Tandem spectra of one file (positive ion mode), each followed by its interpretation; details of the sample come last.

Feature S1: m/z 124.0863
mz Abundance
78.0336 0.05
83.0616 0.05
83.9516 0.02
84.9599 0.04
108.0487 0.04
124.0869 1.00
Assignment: Tentative composition C6H10N3+. RT 5.6 min.

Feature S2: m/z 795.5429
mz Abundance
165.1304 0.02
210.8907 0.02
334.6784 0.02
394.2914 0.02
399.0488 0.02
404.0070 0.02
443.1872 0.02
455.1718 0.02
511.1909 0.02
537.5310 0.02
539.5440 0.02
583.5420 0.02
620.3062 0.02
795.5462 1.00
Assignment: Tentative composition C39H80NaO14+. This ion alone may not settle the call. RT 5.7 min.

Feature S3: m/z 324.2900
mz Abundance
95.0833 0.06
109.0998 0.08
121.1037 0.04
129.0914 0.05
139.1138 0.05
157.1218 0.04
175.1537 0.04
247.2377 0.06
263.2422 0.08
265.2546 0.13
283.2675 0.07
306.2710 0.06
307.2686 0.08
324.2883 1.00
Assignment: The ion is C20H38NO2+. RT 6.4 min.

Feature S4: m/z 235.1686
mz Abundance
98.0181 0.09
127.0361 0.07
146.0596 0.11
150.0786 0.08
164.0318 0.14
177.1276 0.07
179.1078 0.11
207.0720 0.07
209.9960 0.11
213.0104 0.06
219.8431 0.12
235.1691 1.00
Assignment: Tentative composition C15H23O2+. A better scan would help confirm this. RT 5.7 min.

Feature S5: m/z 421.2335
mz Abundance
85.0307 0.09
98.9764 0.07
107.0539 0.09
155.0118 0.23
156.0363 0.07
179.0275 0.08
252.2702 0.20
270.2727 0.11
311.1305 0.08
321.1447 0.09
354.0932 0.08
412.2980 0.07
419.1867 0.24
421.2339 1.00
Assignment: The ion is C18H39NaO7P+. A better scan would help confirm this. RT 5.9 min.

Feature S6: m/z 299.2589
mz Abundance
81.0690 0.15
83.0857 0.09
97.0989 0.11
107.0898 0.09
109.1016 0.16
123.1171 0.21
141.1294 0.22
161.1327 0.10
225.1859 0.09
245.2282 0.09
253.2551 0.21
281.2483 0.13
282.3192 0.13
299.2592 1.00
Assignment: The ion is C18H35O3+. RT 6.5 min.

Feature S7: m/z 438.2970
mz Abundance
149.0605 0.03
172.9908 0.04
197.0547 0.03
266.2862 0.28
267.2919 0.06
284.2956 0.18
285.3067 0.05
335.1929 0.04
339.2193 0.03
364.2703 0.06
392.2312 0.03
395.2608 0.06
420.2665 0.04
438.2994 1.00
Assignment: Tentative composition C21H45NO6P+. Confidence 0.76. RT 6.3 min.
Assigned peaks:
  m/z 149.0605 C9H9O2+
  m/z 266.2862 C18H36N+ (loss of C3H9O6P)
  m/z 284.2956 C18H38NO+ (loss of C3H7O5P)
  m/z 438.2994 C21H45NO6P+ precursor

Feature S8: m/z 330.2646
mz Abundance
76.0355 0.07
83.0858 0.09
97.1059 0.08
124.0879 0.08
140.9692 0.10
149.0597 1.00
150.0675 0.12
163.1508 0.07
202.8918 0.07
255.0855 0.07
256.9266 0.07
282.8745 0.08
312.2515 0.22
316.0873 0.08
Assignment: The ion is C18H36NO4+. Confidence 0.97. RT 6.0 min.
Assigned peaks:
  m/z 83.0858 C6H11+
  m/z 149.0597 C9H9O2+ (loss of C9H27NO2)
  m/z 312.2515 C18H34NO3+ (loss of H2O)

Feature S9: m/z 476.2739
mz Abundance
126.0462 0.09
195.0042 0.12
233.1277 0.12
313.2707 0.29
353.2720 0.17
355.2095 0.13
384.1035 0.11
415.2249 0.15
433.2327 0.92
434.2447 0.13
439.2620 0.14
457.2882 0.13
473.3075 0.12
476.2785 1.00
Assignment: Tentatively the lipid LPE 16:0 (C21H44NO7P, [M+Na]+). Confidence 0.55. RT 6.0 min.
Assigned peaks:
  m/z 233.1277 C9H23NaO3P+
  m/z 415.2249 C19H37NaO6P+ (loss of C2H7NO)
  m/z 433.2327 C19H39NaO7P+ (loss of C2H5N)
  m/z 476.2785 C21H44NNaO7P+ precursor

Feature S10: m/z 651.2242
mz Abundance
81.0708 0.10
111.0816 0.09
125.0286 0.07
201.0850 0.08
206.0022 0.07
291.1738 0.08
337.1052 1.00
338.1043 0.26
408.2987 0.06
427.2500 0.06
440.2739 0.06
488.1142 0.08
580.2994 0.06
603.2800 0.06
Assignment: By mass alone: 111.0816 C7H11O+, 81.0708 C6H9+. RT 5.9 min.

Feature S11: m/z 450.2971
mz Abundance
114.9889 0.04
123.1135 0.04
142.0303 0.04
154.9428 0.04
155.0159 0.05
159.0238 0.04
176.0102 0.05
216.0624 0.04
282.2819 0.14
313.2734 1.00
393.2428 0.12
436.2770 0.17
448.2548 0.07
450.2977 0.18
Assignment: Tentative composition C22H45NO6P+. A better scan would help confirm this. Confidence 0.76. RT 6.1 min.
Assigned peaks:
  m/z 176.0102 C5H7NO4P+
  m/z 216.0624 C5H15NO6P+
  m/z 313.2734 C19H37O3+ (loss of C3H8NO3P)
  m/z 450.2977 C22H45NO6P+ precursor

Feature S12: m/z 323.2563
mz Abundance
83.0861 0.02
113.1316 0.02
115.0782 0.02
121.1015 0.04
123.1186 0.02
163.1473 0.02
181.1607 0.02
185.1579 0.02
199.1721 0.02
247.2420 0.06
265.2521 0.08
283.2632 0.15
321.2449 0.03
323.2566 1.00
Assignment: Tentative composition C18H36NaO3+. Confidence 0.85. RT 6.3 min.
Assigned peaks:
  m/z 83.0861 C6H11+
  m/z 113.1316 C8H17+
  m/z 121.1015 C9H13+
  m/z 163.1473 C12H19+ (loss of C6H17NaO3)
  m/z 247.2420 C18H31+ (loss of H5NaO3)
  m/z 283.2632 C18H35O2+ (loss of HNaO)
  m/z 323.2566 C18H36NaO3+ precursor

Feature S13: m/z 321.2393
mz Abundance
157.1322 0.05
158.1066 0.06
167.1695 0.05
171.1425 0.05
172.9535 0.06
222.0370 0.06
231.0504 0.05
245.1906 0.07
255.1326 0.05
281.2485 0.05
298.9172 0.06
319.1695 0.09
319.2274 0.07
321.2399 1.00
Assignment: Tentative composition C18H34NaO3+. A better scan would help confirm this. RT 6.0 min.

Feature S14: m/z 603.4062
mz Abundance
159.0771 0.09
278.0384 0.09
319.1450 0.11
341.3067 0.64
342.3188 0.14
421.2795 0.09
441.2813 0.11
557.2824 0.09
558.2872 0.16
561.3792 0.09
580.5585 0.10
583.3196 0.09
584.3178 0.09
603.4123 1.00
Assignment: Not annotated. RT 5.8 min.

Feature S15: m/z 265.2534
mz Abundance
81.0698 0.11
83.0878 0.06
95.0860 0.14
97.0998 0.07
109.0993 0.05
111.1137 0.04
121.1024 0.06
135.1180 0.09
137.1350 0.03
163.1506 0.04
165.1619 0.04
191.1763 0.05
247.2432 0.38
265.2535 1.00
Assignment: Likely formula C18H34O2 ([M+H-H2O]+, ion C18H33O+). A better scan would help confirm this. Confidence 0.78. RT 6.3 min.
Assigned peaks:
  m/z 81.0698 C6H9+ (loss of C12H24O)
  m/z 95.0860 C7H11+ (loss of C11H22O)
  m/z 121.1024 C9H13+ (loss of C9H20O)
  m/z 135.1180 C10H15+ (loss of C8H18O)
  m/z 247.2432 C18H31+ (loss of H2O)
  m/z 265.2535 C18H33O+ precursor

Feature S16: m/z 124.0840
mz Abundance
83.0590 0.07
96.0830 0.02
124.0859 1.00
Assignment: Tentative composition C4H11N3Na+. A better scan would help confirm this. Confidence 0.73. RT 6.4 min.
Assigned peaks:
  m/z 83.0590 C2H8N2Na+ (loss of C2H3N)
  m/z 124.0859 C4H11N3Na+ precursor

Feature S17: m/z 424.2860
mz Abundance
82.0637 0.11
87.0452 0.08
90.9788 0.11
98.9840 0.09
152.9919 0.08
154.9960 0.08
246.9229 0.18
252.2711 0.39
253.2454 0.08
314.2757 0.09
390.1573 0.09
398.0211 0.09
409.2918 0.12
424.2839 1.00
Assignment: Tentative composition C20H43NO6P+. A better scan would help confirm this. RT 5.9 min.

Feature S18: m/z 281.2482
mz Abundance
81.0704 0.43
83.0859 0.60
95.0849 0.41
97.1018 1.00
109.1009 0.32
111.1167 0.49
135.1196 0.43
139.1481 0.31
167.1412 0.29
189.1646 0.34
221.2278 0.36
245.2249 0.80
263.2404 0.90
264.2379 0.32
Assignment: Likely formula C18H32O2 ([M+H]+, ion C18H33O2+). Confidence 0.81. RT 6.0 min.
Assigned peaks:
  m/z 81.0704 C6H9+
  m/z 83.0859 C6H11+ (loss of C12H22O2)
  m/z 95.0849 C7H11+ (loss of C11H22O2)
  m/z 97.1018 C7H13+ (loss of C11H20O2)
  m/z 109.1009 C8H13+ (loss of C10H20O2)
  m/z 111.1167 C8H15+ (loss of C10H18O2)
  m/z 139.1481 C10H19+ (loss of C8H14O2)
  m/z 221.2278 C16H29+ (loss of C2H4O2)
  m/z 245.2249 C18H29+ (loss of 2 H2O)

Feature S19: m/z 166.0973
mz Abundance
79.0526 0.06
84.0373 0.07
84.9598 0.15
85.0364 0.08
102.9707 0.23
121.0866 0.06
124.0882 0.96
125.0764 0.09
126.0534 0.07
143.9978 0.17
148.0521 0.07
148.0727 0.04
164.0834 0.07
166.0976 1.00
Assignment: Tentative composition C8H12N3O+. A better scan would help confirm this. RT 6.4 min.

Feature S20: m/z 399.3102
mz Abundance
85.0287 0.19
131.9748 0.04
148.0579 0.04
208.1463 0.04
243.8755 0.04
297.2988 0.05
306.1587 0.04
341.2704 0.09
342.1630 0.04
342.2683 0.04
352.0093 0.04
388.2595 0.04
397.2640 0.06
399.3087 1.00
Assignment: Tentative composition C21H44NaO5+. This ion alone may not settle the call. RT 6.5 min.

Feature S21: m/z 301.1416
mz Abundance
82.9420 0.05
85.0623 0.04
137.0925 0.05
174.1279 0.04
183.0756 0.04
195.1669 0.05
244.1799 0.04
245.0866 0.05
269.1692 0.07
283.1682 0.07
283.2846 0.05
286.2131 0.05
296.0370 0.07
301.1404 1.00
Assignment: Tentative composition C16H22NaO4+. A better scan would help confirm this. RT 6.1 min.

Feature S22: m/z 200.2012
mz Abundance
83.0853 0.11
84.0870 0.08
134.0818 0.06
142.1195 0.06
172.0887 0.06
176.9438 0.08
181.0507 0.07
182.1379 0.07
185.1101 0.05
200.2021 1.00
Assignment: Tentative composition C12H26NO+. RT 6.4 min.

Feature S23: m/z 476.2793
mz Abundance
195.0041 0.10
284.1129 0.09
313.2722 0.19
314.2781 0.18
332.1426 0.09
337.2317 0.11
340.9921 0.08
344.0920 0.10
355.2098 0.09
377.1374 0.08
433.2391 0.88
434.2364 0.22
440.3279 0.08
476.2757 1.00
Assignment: The ion is C21H44NNaO7P+. A better scan would help confirm this. RT 6.0 min.

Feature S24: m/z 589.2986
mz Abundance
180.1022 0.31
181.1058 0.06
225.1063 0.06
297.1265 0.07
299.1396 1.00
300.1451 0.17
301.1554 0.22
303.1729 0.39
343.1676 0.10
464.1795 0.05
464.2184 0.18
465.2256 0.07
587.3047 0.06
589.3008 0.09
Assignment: [M+H]+ of C33H40N4O6; a weak lead is C=CC1=C(C)C(Cc2[nH]c(Cc3[nH]c(C=C4NC(=O)C(C)=C4CC)c(C)c3CCC(=O)O)c(CCC(=O)O)c2C)NC1=O or something close to it. Class: Tetrapyrroles and derivatives. Confidence 0.51. RT 6.2 min.
Assigned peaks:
  m/z 180.1022 C10H14NO2+
  m/z 297.1265 C22H17O+
  m/z 299.1396 C17H19N2O3+
  m/z 301.1554 C17H21N2O3+
  m/z 464.1795 C25H26N3O6+ (loss of C8H15N)
  m/z 464.2184 C26H30N3O5+ (loss of C7H11NO)
  m/z 465.2256 C28H33O6+ (loss of C5H8N4)
  m/z 589.3008 C33H41N4O6+ precursor

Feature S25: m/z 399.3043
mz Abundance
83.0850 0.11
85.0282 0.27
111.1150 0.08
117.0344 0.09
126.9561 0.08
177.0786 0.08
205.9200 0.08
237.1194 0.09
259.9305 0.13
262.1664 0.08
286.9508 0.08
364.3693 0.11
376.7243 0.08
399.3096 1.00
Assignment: By mass alone: 85.0282 C4H5O2+, 83.0850 C6H11+. RT 6.4 min.

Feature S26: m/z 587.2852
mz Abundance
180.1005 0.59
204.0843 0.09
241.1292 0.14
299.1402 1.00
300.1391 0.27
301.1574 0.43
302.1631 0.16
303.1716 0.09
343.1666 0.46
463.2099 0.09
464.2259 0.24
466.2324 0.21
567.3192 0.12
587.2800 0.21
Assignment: Tentative composition C33H39N4O6+. Class: Tetrapyrroles and derivatives. Confidence 0.55. RT 6.1 min.
Assigned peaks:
  m/z 241.1292 C10H17N4O3+
  m/z 299.1402 C17H19N2O3+
  m/z 300.1391 C21H18NO+
  m/z 303.1716 C17H23N2O3+
  m/z 343.1666 C19H23N2O4+
  m/z 463.2099 C28H31O6+ (loss of C5H8N4)
  m/z 464.2259 C31H30NO3+ (loss of C2H9N3O3)
  m/z 466.2324 C26H32N3O5+ (loss of C7H7NO)
  m/z 587.2800 C33H39N4O6+ precursor
Structure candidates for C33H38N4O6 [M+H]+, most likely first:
  CC=C1C(=Cc2[nH]c(C=c3[nH]c(=CC4=NC(=O)C(CC)=C4C)c(C)c3CCC(=O)O)c(CCC(=O)O)c2C)N=C(O)C1C 16%
  C=Cc1c(CC2=NC(=O)C(CCC(=O)O)=C2C)[nH]c(Cc2[nH]c(CC3=NC(=O)C(CCC(=O)O)=C3C)c(C)c2CC)c1C 4%
  something else 80%

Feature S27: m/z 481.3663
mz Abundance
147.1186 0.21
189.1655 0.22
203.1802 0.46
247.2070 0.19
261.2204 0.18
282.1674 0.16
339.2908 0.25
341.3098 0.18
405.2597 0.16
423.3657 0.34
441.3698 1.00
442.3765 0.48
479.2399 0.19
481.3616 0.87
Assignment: The ion is C30H50NaO3+. A better scan would help confirm this. RT 6.5 min.

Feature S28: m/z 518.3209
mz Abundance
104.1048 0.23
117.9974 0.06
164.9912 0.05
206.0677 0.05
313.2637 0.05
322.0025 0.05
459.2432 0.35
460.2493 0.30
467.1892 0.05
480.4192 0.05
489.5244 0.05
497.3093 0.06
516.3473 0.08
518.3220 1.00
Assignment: Tentative composition C24H50NNaO7P+. RT 6.2 min.

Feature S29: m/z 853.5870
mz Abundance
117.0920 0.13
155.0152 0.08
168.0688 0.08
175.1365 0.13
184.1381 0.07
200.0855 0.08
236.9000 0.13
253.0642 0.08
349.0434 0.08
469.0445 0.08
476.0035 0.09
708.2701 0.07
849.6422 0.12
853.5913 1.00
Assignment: The ion is C42H86NaO15+. This ion alone may not settle the call. RT 5.9 min.

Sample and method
Source: Homo sapiens
MS platform: impact
This injection: clinical group: healthy; material: feces; time: day 18; method: C18 reverse phase, ESI positive, Maxis Impact HD; extract: ethanol-water (9:1)
Project: Malawi Legume Study
